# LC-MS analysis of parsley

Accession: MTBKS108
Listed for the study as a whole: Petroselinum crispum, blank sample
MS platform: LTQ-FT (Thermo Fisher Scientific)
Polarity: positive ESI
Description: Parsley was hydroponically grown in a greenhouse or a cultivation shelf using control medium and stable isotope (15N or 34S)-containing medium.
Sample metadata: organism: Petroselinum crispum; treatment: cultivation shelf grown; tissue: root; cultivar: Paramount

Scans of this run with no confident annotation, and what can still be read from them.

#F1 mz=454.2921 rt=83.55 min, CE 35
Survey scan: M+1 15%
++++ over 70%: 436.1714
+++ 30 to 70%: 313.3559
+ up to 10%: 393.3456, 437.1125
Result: Best ion formula, uncertain: C21H45NO7P+. Some main peaks are unassigned, so the spectrum may be mixed.

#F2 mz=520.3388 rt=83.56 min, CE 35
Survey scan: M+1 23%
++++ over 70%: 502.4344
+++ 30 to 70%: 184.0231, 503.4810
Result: Best ion formula, uncertain: C26H51NO7P+. A better scan would help confirm this. Some main peaks are unassigned, so the spectrum may be mixed.

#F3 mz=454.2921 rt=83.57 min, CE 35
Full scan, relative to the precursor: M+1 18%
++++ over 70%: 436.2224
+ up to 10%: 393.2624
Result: Best ion formula, uncertain: C21H45NO7P+. Some main peaks are unassigned, so the spectrum may be mixed.

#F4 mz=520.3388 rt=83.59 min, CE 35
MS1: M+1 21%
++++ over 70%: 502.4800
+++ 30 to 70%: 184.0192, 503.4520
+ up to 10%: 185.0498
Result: Best ion formula, uncertain: C26H51NO7P+. A better scan would help confirm this. Some main peaks are unassigned, so the spectrum may be mixed.

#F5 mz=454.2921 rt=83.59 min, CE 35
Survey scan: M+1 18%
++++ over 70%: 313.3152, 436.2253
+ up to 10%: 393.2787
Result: Best ion formula, uncertain: C21H45NO7P+. A better scan would help confirm this. Some main peaks are unassigned, so the spectrum may be mixed.

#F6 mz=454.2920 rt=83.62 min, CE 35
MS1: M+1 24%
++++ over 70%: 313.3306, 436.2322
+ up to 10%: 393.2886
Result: Best ion formula, uncertain: C21H45NO7P+. A better scan would help confirm this. Some main peaks are unassigned, so the spectrum may be mixed.

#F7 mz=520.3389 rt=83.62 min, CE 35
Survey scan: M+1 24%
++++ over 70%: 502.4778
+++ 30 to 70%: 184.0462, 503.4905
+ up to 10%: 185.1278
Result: Best ion formula, uncertain: C26H51NO7P+. A better scan would help confirm this. Some main peaks are unassigned, so the spectrum may be mixed.

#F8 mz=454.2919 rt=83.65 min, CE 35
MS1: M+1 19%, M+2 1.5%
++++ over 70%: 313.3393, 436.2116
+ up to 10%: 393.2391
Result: Best ion formula, uncertain: C21H45NO7P+. A better scan would help confirm this. Some main peaks are unassigned, so the spectrum may be mixed.

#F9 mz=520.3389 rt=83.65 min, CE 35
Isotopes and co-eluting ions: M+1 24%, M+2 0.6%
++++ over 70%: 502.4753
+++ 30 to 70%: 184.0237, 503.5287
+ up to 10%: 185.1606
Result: Best ion formula, uncertain: C26H51NO7P+. A better scan would help confirm this. Some main peaks are unassigned, so the spectrum may be mixed.

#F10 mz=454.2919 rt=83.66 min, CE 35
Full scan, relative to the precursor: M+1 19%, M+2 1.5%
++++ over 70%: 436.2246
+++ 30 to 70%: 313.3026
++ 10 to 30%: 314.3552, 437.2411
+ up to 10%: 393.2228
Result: Best ion formula, uncertain: C21H45NO7P+. A better scan would help confirm this. Some main peaks are unassigned, so the spectrum may be mixed.

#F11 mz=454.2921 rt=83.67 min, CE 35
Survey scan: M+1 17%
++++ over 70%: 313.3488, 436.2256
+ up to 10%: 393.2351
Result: Best ion formula, uncertain: C21H45NO7P+. Some main peaks are unassigned, so the spectrum may be mixed.

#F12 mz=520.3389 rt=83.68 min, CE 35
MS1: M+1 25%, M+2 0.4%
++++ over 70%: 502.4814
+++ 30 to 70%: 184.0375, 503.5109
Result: Best ion formula, uncertain: C26H51NO7P+. A better scan would help confirm this. Some main peaks are unassigned, so the spectrum may be mixed.

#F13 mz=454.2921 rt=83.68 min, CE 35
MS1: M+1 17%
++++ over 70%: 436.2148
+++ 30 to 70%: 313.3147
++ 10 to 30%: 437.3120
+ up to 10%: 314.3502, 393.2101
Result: Best ion formula, uncertain: C21H45NO7P+. A better scan would help confirm this. Some main peaks are unassigned, so the spectrum may be mixed.

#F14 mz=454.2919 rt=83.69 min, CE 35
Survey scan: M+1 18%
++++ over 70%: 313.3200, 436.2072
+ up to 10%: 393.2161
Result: Best ion formula, uncertain: C21H45NO7P+. A better scan would help confirm this. Some main peaks are unassigned, so the spectrum may be mixed.

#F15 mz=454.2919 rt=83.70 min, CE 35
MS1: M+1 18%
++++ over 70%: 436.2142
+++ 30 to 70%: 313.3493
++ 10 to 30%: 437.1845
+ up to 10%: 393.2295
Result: Best ion formula, uncertain: C21H45NO7P+. A better scan would help confirm this. Some main peaks are unassigned, so the spectrum may be mixed.
